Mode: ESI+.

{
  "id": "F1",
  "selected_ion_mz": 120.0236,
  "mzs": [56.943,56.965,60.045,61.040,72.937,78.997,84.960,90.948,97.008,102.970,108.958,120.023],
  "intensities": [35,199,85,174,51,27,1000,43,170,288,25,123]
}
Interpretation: Reads as inorganic or metal-containing ion. Retention 2.4 min. Collision energy 40.

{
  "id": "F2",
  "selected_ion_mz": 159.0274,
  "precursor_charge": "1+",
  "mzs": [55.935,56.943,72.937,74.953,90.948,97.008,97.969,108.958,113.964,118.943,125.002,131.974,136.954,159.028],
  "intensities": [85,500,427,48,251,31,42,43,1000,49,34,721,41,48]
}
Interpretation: Reads as inorganic or metal-containing ion. Retention 2.0 min. Collision energy 40.

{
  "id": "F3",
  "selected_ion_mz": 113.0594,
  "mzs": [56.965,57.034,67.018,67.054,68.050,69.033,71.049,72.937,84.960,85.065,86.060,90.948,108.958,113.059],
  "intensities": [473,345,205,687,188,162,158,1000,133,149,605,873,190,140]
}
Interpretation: C6H9O2+; most likely C6H8O2 as [M+H]+. No structure assigned. Retention 2.5 min. Collision energy 40.

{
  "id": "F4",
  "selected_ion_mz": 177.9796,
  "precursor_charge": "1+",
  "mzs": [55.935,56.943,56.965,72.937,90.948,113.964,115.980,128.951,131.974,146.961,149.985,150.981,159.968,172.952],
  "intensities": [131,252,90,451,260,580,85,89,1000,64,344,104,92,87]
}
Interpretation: Reads as inorganic or metal-containing ion. The spectrum may be mixed. Retention 1.9 min. Collision energy 40.

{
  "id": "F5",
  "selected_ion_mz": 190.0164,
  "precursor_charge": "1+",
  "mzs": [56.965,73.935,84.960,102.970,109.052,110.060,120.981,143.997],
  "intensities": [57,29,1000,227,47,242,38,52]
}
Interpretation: Reads as inorganic or metal-containing ion. Retention 2.7 min. Collision energy 40.

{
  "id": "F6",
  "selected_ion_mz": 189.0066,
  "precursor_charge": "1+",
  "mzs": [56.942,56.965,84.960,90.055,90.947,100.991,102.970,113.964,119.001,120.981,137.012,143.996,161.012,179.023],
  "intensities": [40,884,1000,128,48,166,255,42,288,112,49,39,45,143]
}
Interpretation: Likely calcium adduct ion: CaC5H9O5+. Retention 2.1 min. Collision energy 40.

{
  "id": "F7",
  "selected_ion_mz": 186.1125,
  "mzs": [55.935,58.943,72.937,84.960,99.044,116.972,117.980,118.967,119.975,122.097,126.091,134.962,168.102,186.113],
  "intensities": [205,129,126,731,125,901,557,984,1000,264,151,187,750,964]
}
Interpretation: Losses from the precursor: H2O to 168.102, C2H4O2 to 126.091, CH2O2 + H2O to 122.097. No formula scored well. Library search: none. Retention 2.5 min. Collision energy 40.

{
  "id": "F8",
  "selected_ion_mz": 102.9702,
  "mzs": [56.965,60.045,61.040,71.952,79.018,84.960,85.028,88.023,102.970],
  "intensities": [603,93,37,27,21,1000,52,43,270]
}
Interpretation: Losses from the precursor: H2O to 84.960, CH2O2 to 56.965. No formula scored well. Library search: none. Retention 2.4 min. Collision energy 40.

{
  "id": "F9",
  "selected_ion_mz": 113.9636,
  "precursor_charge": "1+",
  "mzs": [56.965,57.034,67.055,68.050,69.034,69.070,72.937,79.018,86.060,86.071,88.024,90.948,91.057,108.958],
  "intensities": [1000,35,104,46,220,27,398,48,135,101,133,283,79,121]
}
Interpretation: Likely iron adduct ion: FeC2H4NO+. This scan alone may not settle the call. The spectrum may be mixed. Retention 2.1 min. Collision energy 40.

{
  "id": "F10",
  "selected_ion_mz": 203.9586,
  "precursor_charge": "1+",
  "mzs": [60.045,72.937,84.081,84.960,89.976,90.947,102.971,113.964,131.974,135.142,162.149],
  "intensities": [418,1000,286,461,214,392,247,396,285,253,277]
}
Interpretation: Reads as inorganic or metal-containing ion. The spectrum may be mixed. Retention 1.9 min. Collision energy 40.

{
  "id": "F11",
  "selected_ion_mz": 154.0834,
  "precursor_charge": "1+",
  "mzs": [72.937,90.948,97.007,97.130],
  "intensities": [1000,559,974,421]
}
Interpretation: Ion formula C6H13NNaO2+; adduct and structure open. Another ion of the same compound would help confirm this. Much of the strong signal is not assigned to this ion. Retention 2.5 min. Collision energy 40.

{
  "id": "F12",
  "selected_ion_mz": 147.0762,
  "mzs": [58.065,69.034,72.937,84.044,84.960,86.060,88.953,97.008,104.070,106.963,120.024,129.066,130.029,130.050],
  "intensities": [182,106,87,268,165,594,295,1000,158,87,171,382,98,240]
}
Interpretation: Tentatively beta-Ureidoisobutyric acid, CC(CNC(N)=O)C(=O)O (C5H10N2O3, [M+H]+). Likely class: Carboxylic acids and derivatives. Retention 2.4 min. Collision energy 40.
Ranked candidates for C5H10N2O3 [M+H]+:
- beta-Ureidoisobutyric acid, CC(CNC(N)=O)C(=O)O: 0.57
- CC(O)C(=O)CNC(N)=O (in silico): 0.03
- CC1(O)CNC(=O)NC1O (in silico): 0.03
- not listed: 0.37
Peak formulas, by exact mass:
- m/z 58.065 C3H8N+ loss of C2H3NO3
- m/z 69.034 C4H5O+ loss of CH6N2O2
- m/z 84.044 C4H6NO+ loss of CH5NO2
- m/z 86.060 C4H8NO+ loss of CH3NO2
- m/z 104.070 C4H10NO2+ loss of HNCO
- m/z 129.066 C5H9N2O2+ loss of H2O
- m/z 130.050 C5H8NO3+ loss of NH3

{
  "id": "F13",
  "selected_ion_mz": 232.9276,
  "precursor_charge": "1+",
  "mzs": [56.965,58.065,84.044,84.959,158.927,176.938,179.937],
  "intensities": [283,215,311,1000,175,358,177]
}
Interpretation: Losses from the precursor: C2H2O3 to 158.927. No formula scored well. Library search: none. Retention 2.4 min. Collision energy 40.

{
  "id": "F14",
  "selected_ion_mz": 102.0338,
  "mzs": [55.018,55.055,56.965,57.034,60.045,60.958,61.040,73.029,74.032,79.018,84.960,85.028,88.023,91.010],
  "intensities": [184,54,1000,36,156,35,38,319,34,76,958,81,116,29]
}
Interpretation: No formula scored well. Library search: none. The spectrum may be mixed. Retention 2.3 min. Collision energy 40.

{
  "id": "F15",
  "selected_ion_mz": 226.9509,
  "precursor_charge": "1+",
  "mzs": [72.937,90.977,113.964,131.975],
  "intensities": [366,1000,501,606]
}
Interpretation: Reads as inorganic or metal-containing ion. Retention 2.1 min. Collision energy 40.

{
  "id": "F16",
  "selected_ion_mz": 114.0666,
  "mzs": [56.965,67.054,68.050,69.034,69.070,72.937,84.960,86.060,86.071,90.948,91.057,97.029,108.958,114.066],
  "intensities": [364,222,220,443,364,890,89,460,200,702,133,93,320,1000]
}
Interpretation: No formula scored well. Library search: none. The spectrum may be mixed. Retention 2.6 min. Collision energy 40.

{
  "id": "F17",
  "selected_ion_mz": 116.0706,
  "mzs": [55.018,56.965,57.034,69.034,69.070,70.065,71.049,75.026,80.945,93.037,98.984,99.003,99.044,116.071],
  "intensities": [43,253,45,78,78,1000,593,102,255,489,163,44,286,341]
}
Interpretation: Tentative composition C5H10NO2+. Retention 2.3 min. Collision energy 40.
Peak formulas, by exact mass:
- m/z 55.018 C3H3O+ loss of C2H7NO
- m/z 57.034 C3H5O+ loss of C2H5NO
- m/z 69.034 C4H5O+ loss of CH5NO
- m/z 70.065 C4H8N+ loss of CH2O2
- m/z 71.049 C4H7O+ loss of CH3NO
- m/z 99.044 C5H7O2+ loss of NH3
- m/z 116.071 C5H10NO2+ precursor

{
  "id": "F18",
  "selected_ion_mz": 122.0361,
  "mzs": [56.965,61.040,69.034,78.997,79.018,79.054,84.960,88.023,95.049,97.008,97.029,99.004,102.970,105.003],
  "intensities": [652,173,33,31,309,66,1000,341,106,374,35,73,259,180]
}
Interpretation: No formula scored well. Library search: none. The spectrum may be mixed. Retention 2.1 min. Collision energy 40.

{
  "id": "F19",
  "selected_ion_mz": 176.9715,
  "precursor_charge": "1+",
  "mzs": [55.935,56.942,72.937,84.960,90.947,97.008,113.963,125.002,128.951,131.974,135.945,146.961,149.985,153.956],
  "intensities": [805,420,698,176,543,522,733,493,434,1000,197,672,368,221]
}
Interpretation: Reads as inorganic or metal-containing ion. The spectrum may be mixed. Retention 2.1 min. Collision energy 40.

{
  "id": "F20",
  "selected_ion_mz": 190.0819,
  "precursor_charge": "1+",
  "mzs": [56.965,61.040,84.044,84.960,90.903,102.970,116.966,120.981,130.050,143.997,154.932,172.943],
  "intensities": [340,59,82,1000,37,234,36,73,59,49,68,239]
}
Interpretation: No formula scored well. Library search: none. The spectrum may be mixed. Retention 1.9 min. Collision energy 40.

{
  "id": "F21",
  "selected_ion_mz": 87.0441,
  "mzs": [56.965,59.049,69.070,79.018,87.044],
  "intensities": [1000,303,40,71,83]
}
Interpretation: C4H7O2+; most likely C4H6O2 as [M+H]+. No structure assigned. Much of the strong signal is not assigned to this ion. Retention 2.3 min. Collision energy 40.

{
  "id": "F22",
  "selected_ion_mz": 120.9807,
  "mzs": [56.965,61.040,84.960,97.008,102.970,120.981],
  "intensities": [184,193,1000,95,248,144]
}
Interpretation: Reads as inorganic or metal-containing ion. Retention 2.4 min. Collision energy 40.

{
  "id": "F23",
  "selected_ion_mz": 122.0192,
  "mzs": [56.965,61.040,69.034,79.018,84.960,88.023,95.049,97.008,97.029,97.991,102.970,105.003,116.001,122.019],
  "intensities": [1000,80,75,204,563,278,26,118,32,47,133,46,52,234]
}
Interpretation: No formula scored well. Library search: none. The spectrum may be mixed. Retention 2.3 min. Collision energy 40.

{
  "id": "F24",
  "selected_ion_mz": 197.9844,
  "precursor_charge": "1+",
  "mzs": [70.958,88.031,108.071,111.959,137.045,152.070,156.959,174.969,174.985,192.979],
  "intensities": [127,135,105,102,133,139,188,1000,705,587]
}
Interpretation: Reads as inorganic or metal-containing ion. Retention 2.0 min. Collision energy 40.

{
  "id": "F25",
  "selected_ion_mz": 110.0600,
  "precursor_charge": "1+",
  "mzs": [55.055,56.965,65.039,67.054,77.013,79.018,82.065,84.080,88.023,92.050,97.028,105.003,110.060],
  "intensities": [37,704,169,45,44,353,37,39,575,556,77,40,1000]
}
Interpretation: C6H8NO+; most likely C6H7NO as [M+H]+. No structure assigned. Retention 2.7 min. Collision energy 40.

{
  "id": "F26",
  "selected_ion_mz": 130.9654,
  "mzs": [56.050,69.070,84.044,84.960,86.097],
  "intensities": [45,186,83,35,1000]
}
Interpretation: Reads as inorganic or metal-containing ion. This scan alone may not settle the call. Retention 2.3 min. Collision energy 40.

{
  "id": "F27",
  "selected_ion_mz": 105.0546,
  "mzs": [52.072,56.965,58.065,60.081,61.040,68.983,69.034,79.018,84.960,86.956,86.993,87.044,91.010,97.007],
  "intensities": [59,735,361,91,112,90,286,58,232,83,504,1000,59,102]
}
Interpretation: C4H9O3+; most likely C4H8O3 as [M+H]+. No structure assigned. Retention 2.1 min. Collision energy 40.

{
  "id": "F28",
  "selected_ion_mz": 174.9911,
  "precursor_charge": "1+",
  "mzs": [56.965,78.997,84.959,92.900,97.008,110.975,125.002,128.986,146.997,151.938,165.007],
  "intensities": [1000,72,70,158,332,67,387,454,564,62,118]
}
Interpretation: Reads as inorganic or metal-containing ion. Retention 2.3 min. Collision energy 40.

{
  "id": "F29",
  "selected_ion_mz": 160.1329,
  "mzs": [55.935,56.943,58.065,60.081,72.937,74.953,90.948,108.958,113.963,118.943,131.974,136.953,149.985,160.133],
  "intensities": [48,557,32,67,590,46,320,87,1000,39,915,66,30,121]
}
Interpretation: Tentative composition C8H18NO2+. Much of the strong signal is not assigned to this ion. The spectrum may be mixed. Retention 2.4 min. Collision energy 40.

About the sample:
Species: Canis lupus familiaris
Acquired on: Thermo Q Exactive Orbitrap
Material: serum
Sample: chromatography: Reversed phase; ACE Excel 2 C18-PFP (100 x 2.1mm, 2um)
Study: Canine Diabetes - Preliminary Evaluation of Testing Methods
